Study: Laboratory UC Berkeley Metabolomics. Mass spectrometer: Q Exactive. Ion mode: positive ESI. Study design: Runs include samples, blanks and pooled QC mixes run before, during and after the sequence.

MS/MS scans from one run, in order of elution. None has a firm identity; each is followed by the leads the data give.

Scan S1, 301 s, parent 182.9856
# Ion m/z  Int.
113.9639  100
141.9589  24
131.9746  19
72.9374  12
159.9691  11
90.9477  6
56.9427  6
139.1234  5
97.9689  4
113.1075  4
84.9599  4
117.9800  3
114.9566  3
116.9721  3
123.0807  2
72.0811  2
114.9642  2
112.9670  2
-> Likely inorganic or metal-containing ion. (p = 0.80)

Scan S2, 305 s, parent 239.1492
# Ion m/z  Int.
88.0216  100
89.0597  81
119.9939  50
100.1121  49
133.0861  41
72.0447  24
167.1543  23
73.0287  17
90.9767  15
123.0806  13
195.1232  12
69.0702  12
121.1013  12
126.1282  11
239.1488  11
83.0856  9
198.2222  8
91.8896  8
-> Tentative composition C10H23O6+. Much of the strong signal is not assigned to this ion.

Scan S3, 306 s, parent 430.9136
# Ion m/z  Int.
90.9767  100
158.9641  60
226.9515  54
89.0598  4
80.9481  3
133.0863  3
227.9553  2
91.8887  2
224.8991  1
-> Reads as salt cluster ion (C6H6O12Na7+). (p = 0.84)
